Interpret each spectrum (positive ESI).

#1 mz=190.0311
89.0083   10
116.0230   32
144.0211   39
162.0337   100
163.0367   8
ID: Likely calcium adduct ion: CaC6H13NOCl+. Estimated probability 0.62. tR 1.4 min.

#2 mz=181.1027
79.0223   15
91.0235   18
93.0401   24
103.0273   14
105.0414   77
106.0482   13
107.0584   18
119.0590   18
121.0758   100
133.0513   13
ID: Unassigned. tR 2.6 min.

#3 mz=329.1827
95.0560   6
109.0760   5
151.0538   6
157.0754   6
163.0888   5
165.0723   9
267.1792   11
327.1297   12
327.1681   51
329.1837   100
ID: Low-mass fragments fit 109.0760 C6H9N2+. tR 2.7 min.

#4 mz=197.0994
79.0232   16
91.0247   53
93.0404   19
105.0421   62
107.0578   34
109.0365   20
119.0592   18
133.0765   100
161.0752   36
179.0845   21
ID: Unknown. tR 2.8 min.

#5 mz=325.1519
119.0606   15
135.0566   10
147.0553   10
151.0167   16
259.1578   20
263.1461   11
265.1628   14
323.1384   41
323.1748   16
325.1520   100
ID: Low-mass fragments fit 119.0606 C7H7N2+. tR 2.9 min.

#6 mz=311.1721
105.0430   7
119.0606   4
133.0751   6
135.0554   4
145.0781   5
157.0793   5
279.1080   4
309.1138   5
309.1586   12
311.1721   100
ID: Low-mass fragments fit 119.0606 C7H7N2+. tR 2.9 min.

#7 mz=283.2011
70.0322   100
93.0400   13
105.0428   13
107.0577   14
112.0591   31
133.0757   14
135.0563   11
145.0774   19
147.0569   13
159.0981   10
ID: Unknown. tR 3.0 min.

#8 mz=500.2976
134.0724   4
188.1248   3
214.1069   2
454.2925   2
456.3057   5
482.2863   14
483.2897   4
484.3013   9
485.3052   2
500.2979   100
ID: Losses from the precursor: H2O to 482.2863, CO2 to 456.3057. Candidate ion formulas, none certain: C24H42N3O8+ (60% of fragment height). The first would be C24H41N3O8 as [M+H]+. If C24H42N3O8+: fragment formulas: 482.2863 C24H40N3O7+, 456.3057 C23H42N3O6+, 454.2925 C23H40N3O6+, 214.1069 C10H16NO4+. tR 3.0 min.

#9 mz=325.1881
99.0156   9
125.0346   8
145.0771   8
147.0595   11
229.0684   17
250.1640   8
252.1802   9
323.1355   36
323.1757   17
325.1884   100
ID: Low-mass fragments fit 125.0346 C5H5N2O2+. tR 3.0 min.

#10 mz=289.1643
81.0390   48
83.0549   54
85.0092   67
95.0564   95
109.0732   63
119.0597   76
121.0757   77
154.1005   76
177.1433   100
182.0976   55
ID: Low-mass fragments fit 121.0757 C7H9N2+. tR 3.0 min.

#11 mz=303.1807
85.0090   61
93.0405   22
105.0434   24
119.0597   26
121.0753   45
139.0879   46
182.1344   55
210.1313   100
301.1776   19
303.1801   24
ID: No confident match or formula. tR 3.1 min.

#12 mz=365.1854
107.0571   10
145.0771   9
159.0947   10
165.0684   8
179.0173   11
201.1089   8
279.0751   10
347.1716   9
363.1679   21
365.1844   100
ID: Best ion formula, uncertain: C22H25N2O3+. This scan alone may not settle the call. tR 3.2 min.

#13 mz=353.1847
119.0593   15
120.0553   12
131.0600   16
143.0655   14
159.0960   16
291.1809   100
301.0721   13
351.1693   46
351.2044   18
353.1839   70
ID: Low-mass fragments fit 131.0600 C8H7N2+, 120.0553 C6H6N3+. tR 3.2 min.

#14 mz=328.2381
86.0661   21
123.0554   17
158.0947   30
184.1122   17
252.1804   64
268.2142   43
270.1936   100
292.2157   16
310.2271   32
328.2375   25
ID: Losses from the precursor: H2O to 310.2271, 2 H2O to 292.2157. Low-mass fragments fit 123.0554 C6H7N2O+. tR 3.2 min.

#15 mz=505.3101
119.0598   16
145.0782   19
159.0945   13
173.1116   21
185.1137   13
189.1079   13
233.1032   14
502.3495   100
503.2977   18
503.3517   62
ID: No confident match or formula. tR 3.2 min.

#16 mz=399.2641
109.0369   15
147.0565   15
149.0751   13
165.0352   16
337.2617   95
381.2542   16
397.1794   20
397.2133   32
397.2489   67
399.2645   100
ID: Best ion formula, uncertain: C24H35N2O3+. This scan alone may not settle the call. tR 3.4 min.

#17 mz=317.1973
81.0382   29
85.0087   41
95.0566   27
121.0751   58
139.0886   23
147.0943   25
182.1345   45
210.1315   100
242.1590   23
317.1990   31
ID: Not annotated. tR 3.5 min.

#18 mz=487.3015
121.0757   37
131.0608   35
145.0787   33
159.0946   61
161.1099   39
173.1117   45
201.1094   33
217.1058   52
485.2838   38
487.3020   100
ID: Low-mass fragments fit 131.0608 C8H7N2+, 121.0757 C7H9N2+. tR 3.6 min.

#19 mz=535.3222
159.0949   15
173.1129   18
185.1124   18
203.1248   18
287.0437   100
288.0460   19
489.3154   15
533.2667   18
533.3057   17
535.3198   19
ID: Losses from the precursor: CH2O2 to 489.3154. tR 3.6 min.

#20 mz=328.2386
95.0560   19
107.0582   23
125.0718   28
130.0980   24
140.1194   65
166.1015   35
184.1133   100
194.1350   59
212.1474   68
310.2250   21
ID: Low-mass fragments fit 130.0980 C5H12N3O+. tR 3.6 min.

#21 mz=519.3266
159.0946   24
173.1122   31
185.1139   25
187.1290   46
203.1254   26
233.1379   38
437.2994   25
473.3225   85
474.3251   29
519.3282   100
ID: Unknown. tR 3.6 min.

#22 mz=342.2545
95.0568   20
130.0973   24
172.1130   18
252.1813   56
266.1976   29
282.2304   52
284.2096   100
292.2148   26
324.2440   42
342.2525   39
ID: Losses from the precursor: H2O to 324.2440. Low-mass fragments fit 130.0973 C5H12N3O+. tR 3.6 min.

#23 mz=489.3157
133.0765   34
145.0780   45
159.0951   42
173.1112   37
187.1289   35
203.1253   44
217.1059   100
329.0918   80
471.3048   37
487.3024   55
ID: Losses from the precursor: H2O to 471.3048. tR 3.7 min.

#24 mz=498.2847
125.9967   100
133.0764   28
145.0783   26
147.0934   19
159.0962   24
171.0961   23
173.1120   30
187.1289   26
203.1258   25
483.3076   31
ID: No annotation. tR 3.7 min.

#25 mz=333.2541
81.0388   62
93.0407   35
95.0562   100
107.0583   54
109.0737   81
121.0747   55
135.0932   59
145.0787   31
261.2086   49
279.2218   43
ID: Losses from the precursor: 3 H2O to 279.2218. tR 3.8 min.

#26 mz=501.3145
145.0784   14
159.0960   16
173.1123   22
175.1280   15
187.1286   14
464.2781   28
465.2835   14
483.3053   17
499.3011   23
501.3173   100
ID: Not annotated. tR 3.9 min.

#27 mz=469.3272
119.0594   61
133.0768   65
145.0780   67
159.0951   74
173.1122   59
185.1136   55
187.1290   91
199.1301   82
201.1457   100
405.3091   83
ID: Losses from the precursor: CH2O2 + H2O to 405.3091. tR 4.0 min.

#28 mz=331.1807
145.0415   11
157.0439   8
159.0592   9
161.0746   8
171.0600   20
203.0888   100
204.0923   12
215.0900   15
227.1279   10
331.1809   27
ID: Candidate ion formulas, none certain: C14H27N4O3S+ (41% of fragment height). tR 4.0 min.

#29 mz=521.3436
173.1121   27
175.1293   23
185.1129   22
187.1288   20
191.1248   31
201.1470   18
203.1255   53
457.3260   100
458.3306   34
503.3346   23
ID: Losses from the precursor: CH2O2 + H2O to 457.3260. tR 4.1 min.

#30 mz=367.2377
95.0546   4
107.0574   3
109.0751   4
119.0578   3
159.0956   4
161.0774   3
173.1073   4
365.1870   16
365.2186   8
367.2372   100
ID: Low-mass fragments fit 173.1073 C11H13N2+. tR 4.2 min.

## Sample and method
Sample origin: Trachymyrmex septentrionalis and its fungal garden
Acquired on: impact HD
Material: fungus garden
Latitude and longitude as deposited: 39.87 N, 74.53 W
Extract: dichloromethane:methanol 2:1
Title: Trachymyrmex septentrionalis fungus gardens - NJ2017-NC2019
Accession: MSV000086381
